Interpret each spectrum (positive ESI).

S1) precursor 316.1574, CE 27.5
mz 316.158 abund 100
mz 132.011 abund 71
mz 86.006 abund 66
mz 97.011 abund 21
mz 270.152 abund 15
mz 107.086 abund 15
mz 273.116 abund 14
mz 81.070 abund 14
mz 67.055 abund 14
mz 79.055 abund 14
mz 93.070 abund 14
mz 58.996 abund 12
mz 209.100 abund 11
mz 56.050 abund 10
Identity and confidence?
Likely formula C15H25NO4S ([M+H]+, ion C15H26NO4S+). Likely class: Carboxylic acids and derivatives.
Peak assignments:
316.158 = C15H26NO4S+ precursor
273.116 = C13H21O4S+ (loss of C2H5N)
209.100 = C12H17OS+
132.011 = C4H6NO2S+
107.086 = C8H11+
97.011 = C5H5S+
93.070 = C7H9+
86.006 = C3H4NS+
81.070 = C6H9+
79.055 = C6H7+
67.055 = C5H7+
58.996 = C2H3S+
56.050 = C3H6N+
Candidates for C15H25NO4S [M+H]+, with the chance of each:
O=C(O)CCCCCCC=CCCC1NC(C(=O)O)CS1 (in silico) 0.11
other 0.89

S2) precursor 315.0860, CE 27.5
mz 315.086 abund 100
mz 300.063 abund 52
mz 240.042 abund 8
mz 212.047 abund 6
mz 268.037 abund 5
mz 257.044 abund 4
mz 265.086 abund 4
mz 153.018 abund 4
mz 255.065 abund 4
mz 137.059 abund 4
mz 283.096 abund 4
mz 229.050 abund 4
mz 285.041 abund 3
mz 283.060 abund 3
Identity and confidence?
Tentatively 3'-Hydroxy-8-O-methylretusin, COc1ccc(-c2coc3c(OC)c(O)ccc3c2=O)cc1O or a related isomer (C17H14O6, [M+H]+). Likely class: Isoflavonoids.
Peak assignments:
315.086 = C17H15O6+ precursor
300.063 = C16H12O6+•
285.041 = C15H9O6+ (loss of C2H6)
283.060 = C16H11O5+ (loss of CH4O)
268.037 = C15H8O5+•
257.044 = C14H9O5+ (loss of C3H6O)
240.042 = C14H8O4+•
229.050 = C13H9O4+ (loss of C4H6O2)
212.047 = C13H8O3+•
153.018 = C7H5O4+
137.059 = C8H9O2+

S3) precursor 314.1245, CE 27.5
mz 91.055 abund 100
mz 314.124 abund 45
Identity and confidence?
Likely formula C15H15N5O3 ([M+H]+, ion C15H16N5O3+).
Peak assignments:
314.124 = C15H16N5O3+ precursor
91.055 = C7H7+
Candidates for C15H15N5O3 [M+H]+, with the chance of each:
2-[(7-benzyl-6-oxo-1H-purin-2-yl)amino]propanoic acid, CC(Nc1nc2ncn(Cc3ccccc3)c2c(=O)[nH]1)C(=O)O 0.12
other 0.88

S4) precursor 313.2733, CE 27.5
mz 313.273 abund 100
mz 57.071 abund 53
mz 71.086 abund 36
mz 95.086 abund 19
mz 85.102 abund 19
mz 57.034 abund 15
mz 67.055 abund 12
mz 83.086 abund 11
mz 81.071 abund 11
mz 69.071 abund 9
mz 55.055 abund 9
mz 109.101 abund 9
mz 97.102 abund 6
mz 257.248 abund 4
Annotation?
Likely the lipid MG 16:0 (C19H38O4, [M+H-H2O]+).
Peak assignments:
313.273 = C19H37O3+ precursor
257.248 = C16H33O2+ (loss of C3H4O)
109.101 = C8H13+
97.102 = C7H13+
95.086 = C7H11+
85.102 = C6H13+
83.086 = C6H11+
81.071 = C6H9+
71.086 = C5H11+
69.071 = C5H9+
67.055 = C5H7+
57.071 = C4H9+
57.034 = C3H5O+
55.055 = C4H7+

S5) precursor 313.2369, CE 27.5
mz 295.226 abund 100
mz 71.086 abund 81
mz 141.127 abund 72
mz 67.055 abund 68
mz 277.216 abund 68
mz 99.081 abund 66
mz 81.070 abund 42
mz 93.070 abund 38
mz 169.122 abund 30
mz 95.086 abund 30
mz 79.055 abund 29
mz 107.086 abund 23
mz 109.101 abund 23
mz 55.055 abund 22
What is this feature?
The ion is C18H33O4+.
Peak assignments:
277.216 = C18H29O2+ (loss of 2 H2O)
169.122 = C10H17O2+
141.127 = C9H17O+
109.101 = C8H13+
107.086 = C8H11+
99.081 = C6H11O+
95.086 = C7H11+
93.070 = C7H9+
81.070 = C6H9+
79.055 = C6H7+
71.086 = C5H11+
67.055 = C5H7+
55.055 = C4H7+
Candidates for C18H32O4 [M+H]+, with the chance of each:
CCCCCC(=O)CCCC(=O)CCCCCCCC(=O)O (in silico) 0.08
other 0.92

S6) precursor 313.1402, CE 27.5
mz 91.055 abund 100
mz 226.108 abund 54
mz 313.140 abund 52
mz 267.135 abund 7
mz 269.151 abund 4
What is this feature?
Tentatively 2-amino-3-[6-(benzylamino)purin-9-yl]propanoic acid, NC(Cn1cnc2c(NCc3ccccc3)ncnc21)C(=O)O (C15H16N6O2, [M+H]+). Likely class: Carboxylic acids and derivatives.
Peak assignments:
313.140 = C15H17N6O2+ precursor
269.151 = C14H17N6+ (loss of CO2)
267.135 = C14H15N6+ (loss of CH2O2)
226.108 = C12H12N5+ (loss of C3H5NO2)
91.055 = C7H7+
Candidates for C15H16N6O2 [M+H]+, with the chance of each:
2-amino-3-[6-(benzylamino)purin-9-yl]propanoic acid, NC(Cn1cnc2c(NCc3ccccc3)ncnc21)C(=O)O 0.57
2-amino-3-(6-benzyl-2-imino-1H-purin-9-yl)propanoic acid, N=c1nc2c(ncn2CC(N)C(=O)O)c(Cc2ccccc2)[nH]1 0.05
other 0.38

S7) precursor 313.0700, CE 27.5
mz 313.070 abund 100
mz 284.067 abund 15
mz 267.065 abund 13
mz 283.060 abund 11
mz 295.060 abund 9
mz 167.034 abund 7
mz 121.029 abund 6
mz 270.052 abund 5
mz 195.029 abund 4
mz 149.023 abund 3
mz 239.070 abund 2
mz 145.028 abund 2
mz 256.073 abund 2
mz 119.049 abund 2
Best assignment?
Likely formula C17H12O6 ([M+H]+, ion C17H13O6+). Likely class: Flavonoids.
Peak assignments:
313.070 = C17H13O6+ precursor
295.060 = C17H11O5+ (loss of H2O)
283.060 = C16H11O5+ (loss of CH2O)
270.052 = C15H10O5+•
267.065 = C16H11O4+ (loss of CH2O2)
256.073 = C15H12O4+•
239.070 = C15H11O3+ (loss of C2H2O3)
195.029 = C9H7O5+
167.034 = C8H7O4+
149.023 = C8H5O3+
145.028 = C9H5O2+
121.029 = C7H5O2+
119.049 = C8H7O+

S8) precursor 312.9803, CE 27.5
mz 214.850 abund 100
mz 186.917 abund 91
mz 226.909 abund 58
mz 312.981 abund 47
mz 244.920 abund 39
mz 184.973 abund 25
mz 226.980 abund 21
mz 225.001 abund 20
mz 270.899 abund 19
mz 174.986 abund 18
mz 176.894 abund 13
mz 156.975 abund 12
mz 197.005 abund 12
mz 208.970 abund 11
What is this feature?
Likely inorganic or metal-containing ion.

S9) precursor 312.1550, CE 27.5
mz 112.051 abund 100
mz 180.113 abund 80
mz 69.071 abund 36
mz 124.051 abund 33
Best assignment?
Neutral losses: C5H8O4 to 180.113. Small ions: 124.051 C5H6N3O+, 112.051 C4H6N3O+. No formula scored well. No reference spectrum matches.

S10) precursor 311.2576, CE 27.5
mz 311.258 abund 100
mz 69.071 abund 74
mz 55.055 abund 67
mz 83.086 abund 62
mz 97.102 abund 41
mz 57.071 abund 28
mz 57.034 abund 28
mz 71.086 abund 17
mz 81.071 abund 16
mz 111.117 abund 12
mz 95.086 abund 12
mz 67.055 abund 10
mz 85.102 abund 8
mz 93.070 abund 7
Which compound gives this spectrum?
A weak lead: MG 16:1, C19H36O4, [M+H-H2O]+.
Peak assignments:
311.258 = C19H35O3+ precursor
111.117 = C8H15+
97.102 = C7H13+
95.086 = C7H11+
93.070 = C7H9+
85.102 = C6H13+
83.086 = C6H11+
81.071 = C6H9+
71.086 = C5H11+
69.071 = C5H9+
67.055 = C5H7+
57.071 = C4H9+
57.034 = C3H5O+
55.055 = C4H7+

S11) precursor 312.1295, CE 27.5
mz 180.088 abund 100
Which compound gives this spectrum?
[M+H]+ of C12H17N5O5, probably N2,N2-Dimethylguanosine, CN(C)c1nc2c(ncn2C2OC(CO)C(O)C2O)c(=O)[nH]1. Likely class: Purine nucleosides.
Peak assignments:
180.088 = C7H10N5O+ (*n1cnc2c(=O)[nH]c(N(C)C)nc21)
Candidates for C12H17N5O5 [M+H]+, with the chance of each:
N2,N2-Dimethylguanosine, CN(C)c1nc2c(ncn2C2OC(CO)C(O)C2O)c(=O)[nH]1 0.87
other 0.13

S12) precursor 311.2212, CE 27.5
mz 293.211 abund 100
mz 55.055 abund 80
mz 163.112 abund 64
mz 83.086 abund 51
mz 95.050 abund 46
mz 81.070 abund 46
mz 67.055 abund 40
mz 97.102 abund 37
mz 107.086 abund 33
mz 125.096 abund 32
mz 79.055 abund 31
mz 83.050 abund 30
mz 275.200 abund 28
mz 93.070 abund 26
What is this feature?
The ion is C18H31O4+.
Peak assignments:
275.200 = C18H27O2+ (loss of 2 H2O)
163.112 = C11H15O+
125.096 = C8H13O+
107.086 = C8H11+
97.102 = C7H13+
95.050 = C6H7O+
93.070 = C7H9+
83.086 = C6H11+
83.050 = C5H7O+
81.070 = C6H9+
79.055 = C6H7+
67.055 = C5H7+
55.055 = C4H7+

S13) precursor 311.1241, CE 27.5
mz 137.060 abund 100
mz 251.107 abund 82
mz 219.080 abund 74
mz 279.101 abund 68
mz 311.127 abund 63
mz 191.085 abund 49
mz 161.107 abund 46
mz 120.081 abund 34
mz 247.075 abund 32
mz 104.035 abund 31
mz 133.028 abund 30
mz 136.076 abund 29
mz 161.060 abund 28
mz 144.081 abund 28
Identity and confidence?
Small ions: 161.107 C10H13N2+, 136.076 C8H10NO+, 120.081 C8H10N+, 104.035 C3H6NO3+. No formula scored well. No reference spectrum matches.

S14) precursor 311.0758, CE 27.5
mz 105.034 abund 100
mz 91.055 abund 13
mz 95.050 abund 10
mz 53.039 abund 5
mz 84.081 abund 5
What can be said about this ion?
Likely formula C14H14O8 ([M+H]+, ion C14H15O8+). Likely class: Benzene and substituted derivatives.
Peak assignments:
105.034 = C7H5O+
95.050 = C6H7O+
91.055 = C7H7+
53.039 = C4H5+

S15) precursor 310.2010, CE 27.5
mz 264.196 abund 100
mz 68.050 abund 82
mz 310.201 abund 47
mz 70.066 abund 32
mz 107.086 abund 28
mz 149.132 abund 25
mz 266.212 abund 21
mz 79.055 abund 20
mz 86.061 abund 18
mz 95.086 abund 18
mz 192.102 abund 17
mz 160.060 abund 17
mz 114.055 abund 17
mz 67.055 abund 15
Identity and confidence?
Likely formula C17H27NO4 ([M+H]+, ion C17H28NO4+).
Peak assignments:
310.201 = C17H28NO4+ precursor
266.212 = C16H28NO2+ (loss of CO2)
264.196 = C16H26NO2+ (loss of CH2O2)
192.102 = C11H14NO2+
160.060 = C6H10NO4+
149.132 = C11H17+
114.055 = C5H8NO2+
107.086 = C8H11+
95.086 = C7H11+
86.061 = C4H8NO+
79.055 = C6H7+
70.066 = C4H8N+
68.050 = C4H6N+
67.055 = C5H7+

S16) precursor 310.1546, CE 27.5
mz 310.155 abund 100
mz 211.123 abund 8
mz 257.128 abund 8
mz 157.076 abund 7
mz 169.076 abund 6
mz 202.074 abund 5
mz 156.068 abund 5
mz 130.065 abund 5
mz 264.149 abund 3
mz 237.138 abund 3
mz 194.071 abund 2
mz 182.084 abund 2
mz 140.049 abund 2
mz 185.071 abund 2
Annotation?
Likely formula C18H19N3O2 ([M+H]+, ion C18H20N3O2+).
Peak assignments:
310.155 = C18H20N3O2+ precursor
264.149 = C17H18N3+ (loss of CH2O2)
257.128 = C15H17N2O2+ (loss of C3H3N)
237.138 = C16H17N2+ (loss of C2H3NO2)
211.123 = C14H15N2+ (loss of C4H5NO2)
202.074 = C11H10N2O2+•
194.071 = C12H8N3+
185.071 = C11H9N2O+
182.084 = C12H10N2+•
169.076 = C11H9N2+
157.076 = C10H9N2+
156.068 = C10H8N2+•
140.049 = C10H6N+
130.065 = C9H8N+

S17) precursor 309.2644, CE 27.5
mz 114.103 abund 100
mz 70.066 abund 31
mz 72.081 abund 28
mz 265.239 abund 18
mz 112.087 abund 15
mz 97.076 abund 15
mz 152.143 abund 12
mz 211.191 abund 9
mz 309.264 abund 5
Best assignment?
Tentative composition C17H33N4O+.
Peak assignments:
309.264 = C17H33N4O+ precursor
265.239 = C15H29N4+ (loss of C2H4O)
211.191 = C11H23N4+ (loss of C6H10O)
152.143 = C10H18N+
114.103 = C5H12N3+
112.087 = C5H10N3+
97.076 = C5H9N2+
72.081 = C4H10N+
70.066 = C4H8N+

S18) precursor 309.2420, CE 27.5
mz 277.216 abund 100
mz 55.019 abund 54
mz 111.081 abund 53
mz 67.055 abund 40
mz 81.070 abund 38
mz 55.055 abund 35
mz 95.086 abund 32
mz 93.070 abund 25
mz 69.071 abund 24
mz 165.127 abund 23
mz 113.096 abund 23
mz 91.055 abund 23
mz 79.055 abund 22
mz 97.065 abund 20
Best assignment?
Likely formula C19H32O3 ([M+H]+, ion C19H33O3+). Likely class: Fatty Acyls.
Peak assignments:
277.216 = C18H29O2+ (loss of CH4O)
165.127 = C11H17O+
113.096 = C7H13O+
111.081 = C7H11O+
97.065 = C6H9O+
95.086 = C7H11+
93.070 = C7H9+
91.055 = C7H7+
81.070 = C6H9+
79.055 = C6H7+
69.071 = C5H9+
67.055 = C5H7+
55.055 = C4H7+
55.019 = C3H3O+
Candidates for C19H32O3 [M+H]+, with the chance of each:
CCCCCCC1C=CC(=O)C1CCCCCCC(=O)OC 0.10
other 0.90

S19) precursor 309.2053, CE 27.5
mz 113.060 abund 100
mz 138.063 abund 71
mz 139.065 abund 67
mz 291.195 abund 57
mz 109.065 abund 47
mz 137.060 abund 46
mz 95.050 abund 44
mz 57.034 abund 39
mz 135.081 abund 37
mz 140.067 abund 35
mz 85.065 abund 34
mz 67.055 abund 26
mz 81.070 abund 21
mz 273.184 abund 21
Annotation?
Neutral losses: H2O to 291.195, 2 H2O to 273.184. Small ions: 135.081 C9H11O+, 113.060 C6H9O2+, 109.065 C7H9O+, 95.050 C6H7O+, 85.065 C5H9O+, 81.070 C6H9+. No formula scored well. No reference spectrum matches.

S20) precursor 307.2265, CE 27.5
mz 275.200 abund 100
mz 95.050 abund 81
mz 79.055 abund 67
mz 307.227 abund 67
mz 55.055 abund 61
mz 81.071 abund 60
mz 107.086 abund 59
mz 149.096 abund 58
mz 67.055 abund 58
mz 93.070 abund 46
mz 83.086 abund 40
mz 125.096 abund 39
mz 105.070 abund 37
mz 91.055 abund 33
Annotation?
A weak lead: FA 18:4;O methyl ester, C19H30O3, [M+H]+.
Peak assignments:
307.227 = C19H31O3+ precursor
275.200 = C18H27O2+ (loss of CH4O)
149.096 = C10H13O+
125.096 = C8H13O+
107.086 = C8H11+
105.070 = C8H9+
95.050 = C6H7O+
93.070 = C7H9+
91.055 = C7H7+
83.086 = C6H11+
81.071 = C6H9+
79.055 = C6H7+
67.055 = C5H7+
55.055 = C4H7+

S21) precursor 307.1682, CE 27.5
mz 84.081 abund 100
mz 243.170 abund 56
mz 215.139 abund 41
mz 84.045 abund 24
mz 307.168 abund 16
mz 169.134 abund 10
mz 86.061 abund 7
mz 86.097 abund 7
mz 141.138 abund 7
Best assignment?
Ranked ion formulas (unconfirmed): C13H27N2O4S+ 0.58. Top candidate: [M+H]+ of C13H26N2O4S. If C13H27N2O4S+: assigned ions: 243.170 C12H23N2O3+, 215.139 C10H19N2O3+, 169.134 C9H17N2O+, 141.138 C8H17N2+, 86.097 C5H12N+, 86.061 C4H8NO+, 84.081 C5H10N+, 84.045 C4H6NO+. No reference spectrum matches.

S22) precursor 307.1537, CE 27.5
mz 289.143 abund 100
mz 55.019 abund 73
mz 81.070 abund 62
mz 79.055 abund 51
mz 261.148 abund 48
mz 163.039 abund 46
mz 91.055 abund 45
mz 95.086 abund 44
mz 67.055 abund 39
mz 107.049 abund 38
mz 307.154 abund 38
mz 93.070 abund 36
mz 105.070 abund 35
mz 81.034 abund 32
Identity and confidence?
Neutral losses: H2O to 289.143, CH2O2 to 261.148. Small ions: 107.049 C7H7O+, 105.070 C8H9+, 95.086 C7H11+, 93.070 C7H9+, 91.055 C7H7+, 81.070 C6H9+, 81.034 C5H5O+. No formula scored well. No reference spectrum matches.

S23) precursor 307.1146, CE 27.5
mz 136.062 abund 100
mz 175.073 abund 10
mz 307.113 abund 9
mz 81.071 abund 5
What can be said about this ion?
Neutral losses: C5H8O4 to 175.073. Ranked ion formulas (unconfirmed): C12H15N6O4+ 0.58. Top candidate: [M+H]+ of C12H14N6O4. If C12H15N6O4+: assigned ions: 175.073 C7H7N6+, 81.071 C6H9+. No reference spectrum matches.

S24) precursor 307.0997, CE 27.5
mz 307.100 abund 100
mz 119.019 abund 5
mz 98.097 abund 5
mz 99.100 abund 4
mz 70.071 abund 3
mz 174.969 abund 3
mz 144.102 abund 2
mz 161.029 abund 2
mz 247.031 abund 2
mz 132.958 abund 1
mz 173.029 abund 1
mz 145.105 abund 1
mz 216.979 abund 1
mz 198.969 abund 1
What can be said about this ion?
Small ions: 144.102 C7H14NO2+, 98.097 C6H12N+. No formula scored well. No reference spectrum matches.

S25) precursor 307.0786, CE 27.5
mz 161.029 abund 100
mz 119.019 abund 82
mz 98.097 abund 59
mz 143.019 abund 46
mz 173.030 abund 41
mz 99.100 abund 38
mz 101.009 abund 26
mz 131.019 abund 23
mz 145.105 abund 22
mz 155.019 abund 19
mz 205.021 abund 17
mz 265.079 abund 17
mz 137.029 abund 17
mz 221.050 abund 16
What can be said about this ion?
Small ions: 98.097 C6H12N+. No formula scored well. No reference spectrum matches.

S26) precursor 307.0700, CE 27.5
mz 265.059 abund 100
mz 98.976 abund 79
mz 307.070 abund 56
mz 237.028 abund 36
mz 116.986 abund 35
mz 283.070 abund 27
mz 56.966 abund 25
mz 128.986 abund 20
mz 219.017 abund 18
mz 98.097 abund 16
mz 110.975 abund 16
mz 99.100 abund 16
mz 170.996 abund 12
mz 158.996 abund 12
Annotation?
Likely calcium adduct ion: CaC10H19O8+.

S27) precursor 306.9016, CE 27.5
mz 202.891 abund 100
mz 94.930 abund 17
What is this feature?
Likely inorganic or metal-containing ion.

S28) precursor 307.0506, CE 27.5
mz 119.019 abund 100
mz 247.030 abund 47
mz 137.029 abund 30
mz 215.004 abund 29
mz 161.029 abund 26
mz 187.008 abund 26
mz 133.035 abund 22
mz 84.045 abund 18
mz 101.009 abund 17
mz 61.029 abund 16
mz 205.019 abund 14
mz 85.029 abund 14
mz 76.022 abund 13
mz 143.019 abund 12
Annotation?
Neutral losses: C2H4O2 to 247.030. Small ions: 85.029 C4H5O2+, 84.045 C4H6NO+. No formula scored well. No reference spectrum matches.

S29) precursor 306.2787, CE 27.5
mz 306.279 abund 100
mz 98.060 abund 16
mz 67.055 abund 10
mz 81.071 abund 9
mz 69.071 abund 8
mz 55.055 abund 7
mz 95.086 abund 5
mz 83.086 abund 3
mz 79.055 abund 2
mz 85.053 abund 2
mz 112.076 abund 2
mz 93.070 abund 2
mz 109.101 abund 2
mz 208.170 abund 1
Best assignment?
Likely formula C20H35NO ([M+H]+, ion C20H36NO+).
Peak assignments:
306.279 = C20H36NO+ precursor
208.170 = C13H22NO+ (loss of C7H14)
112.076 = C6H10NO+
109.101 = C8H13+
98.060 = C5H8NO+
95.086 = C7H11+
93.070 = C7H9+
83.086 = C6H11+
81.071 = C6H9+
79.055 = C6H7+
69.071 = C5H9+
67.055 = C5H7+
55.055 = C4H7+
Candidates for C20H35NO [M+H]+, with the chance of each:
2-[(8Z,11Z)-heptadeca-8,11-dienyl]-4,5-dihydro-1,3-oxazole, CCCCCC=CCC=CCCCCCCCC1=NCCO1 0.49
other 0.51

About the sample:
Study organism: Passiflora edulis
Mass spectrometer: Q Exactive
Title: Reference metabolome of Passiflora edulis, several tissues, redundant spectra removed
